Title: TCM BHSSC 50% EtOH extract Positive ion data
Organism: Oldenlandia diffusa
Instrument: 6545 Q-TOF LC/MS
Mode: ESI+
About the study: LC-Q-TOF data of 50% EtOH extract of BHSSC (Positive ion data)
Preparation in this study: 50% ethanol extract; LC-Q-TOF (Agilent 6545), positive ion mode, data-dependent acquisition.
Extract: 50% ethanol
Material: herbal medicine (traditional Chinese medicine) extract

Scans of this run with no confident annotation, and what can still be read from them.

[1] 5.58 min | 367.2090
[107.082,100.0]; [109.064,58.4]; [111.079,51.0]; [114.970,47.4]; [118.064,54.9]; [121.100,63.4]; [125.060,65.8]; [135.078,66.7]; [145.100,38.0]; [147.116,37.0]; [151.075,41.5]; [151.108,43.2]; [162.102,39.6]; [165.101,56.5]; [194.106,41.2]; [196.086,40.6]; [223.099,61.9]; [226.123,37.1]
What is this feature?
Main product ions: 135.078 C7H12NaO+, 125.060 C7H9O2+. Ion formula probably C18H32NaO6+. (p = 0.60)

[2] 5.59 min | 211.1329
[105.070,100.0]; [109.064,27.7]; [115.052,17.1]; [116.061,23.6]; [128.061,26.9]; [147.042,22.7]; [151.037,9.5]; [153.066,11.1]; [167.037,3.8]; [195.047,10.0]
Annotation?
Peaks explained: 109.064 C7H9O+, 105.070 C8H9+. Tentatively Jasmonic acid, CCC=CCC1C(=O)CCC1CC(=O)O (C12H18O3, [M+H]+). (p = 0.52).
Ranked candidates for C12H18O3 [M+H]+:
0.52 Jasmonic acid, CCC=CCC1C(=O)CCC1CC(=O)O
0.08 3-butyl-6-hydroxy-3a,4,5,6-tetrahydro-3H-2-benzofuran-1-one, CCCCC1OC(=O)C2=CC(O)CCC21
0.04 3-butyl-4-hydroxy-3a,4,5,6-tetrahydro-3H-2-benzofuran-1-one, CCCCC1OC(=O)C2=CCCC(O)C21
0.36 none of these

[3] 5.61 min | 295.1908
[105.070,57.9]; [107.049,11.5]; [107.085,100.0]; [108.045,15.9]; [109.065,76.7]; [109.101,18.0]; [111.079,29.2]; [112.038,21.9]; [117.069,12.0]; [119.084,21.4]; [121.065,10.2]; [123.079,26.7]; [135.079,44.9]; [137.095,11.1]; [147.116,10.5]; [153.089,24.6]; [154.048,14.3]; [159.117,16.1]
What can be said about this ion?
Fragment formulas: 123.079 C8H11O+, 109.065 C7H9O+, 107.085 C8H11+, 105.070 C8H9+. Likely formula C17H26O4 ([M+H]+, ion C17H27O4+). (p = 0.84).
Ranked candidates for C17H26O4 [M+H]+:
0.20 Phytuberin, CC(=O)OC(C)(C)C1CCC2(C)COC3(C)C=COC23C1
0.06 CC(=O)OC(C)(C)C1CCC2(C)OCC3(C)C=COC32C1
0.74 none of these

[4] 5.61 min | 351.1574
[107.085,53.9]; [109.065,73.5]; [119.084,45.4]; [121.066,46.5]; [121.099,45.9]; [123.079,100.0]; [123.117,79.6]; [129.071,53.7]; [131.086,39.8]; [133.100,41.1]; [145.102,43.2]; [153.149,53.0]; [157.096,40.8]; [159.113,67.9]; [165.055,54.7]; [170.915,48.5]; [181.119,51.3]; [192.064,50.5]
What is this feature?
Main product ions: 165.055 C9H9O3+, 123.117 C9H15+, 123.079 C8H11O+, 109.065 C7H9O+. Ion formula probably C20H24NaO4+. (p = 0.69)

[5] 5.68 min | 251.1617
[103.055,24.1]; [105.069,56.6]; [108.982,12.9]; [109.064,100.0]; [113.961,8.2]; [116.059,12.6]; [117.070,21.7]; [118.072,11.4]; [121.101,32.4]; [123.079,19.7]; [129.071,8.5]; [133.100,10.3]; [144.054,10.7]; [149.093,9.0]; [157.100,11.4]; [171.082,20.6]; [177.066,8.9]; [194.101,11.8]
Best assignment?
Fragments with one fitting formula: 105.069 C8H9+.

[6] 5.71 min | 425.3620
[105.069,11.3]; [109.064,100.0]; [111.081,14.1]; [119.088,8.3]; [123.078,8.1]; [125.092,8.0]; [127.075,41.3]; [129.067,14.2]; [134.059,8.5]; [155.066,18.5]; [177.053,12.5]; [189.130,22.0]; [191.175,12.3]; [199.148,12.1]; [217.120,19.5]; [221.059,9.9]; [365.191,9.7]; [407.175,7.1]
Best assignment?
Main product ions: 199.148 C15H19+, 127.075 C7H11O2+, 109.064 C7H9O+, 105.069 C8H9+. Tentatively DINCH, CC(C)CCCCCCOC(=O)C1CCCCC1C(=O)OCCCCCCC(C)C (C26H48O4, [M+H]+). (p = 0.57).
Ranked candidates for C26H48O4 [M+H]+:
0.57 DINCH, CC(C)CCCCCCOC(=O)C1CCCCC1C(=O)OCCCCCCC(C)C
0.09 dinonyl cyclohexane-1,2-dicarboxylate, CCCCCCCCCOC(=O)C1CCCCC1C(=O)OCCCCCCCCC
0.34 none of these

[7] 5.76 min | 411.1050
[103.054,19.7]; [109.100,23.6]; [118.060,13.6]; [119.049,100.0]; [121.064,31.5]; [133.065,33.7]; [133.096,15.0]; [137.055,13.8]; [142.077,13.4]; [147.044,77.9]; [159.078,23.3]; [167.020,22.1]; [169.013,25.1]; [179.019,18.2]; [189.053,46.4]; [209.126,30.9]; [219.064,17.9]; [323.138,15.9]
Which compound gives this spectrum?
Assigned ions: 189.053 C11H9O3+, 147.044 C9H7O2+, 133.065 C9H9O+, 119.049 C8H7O+. Ion formula probably C20H20NaO8+. (p = 0.72)

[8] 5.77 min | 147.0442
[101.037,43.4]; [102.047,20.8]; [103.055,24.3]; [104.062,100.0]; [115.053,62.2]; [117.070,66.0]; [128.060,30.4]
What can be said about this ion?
Ion formula probably C9H7O2+. Much of the strong signal is not assigned to this ion.
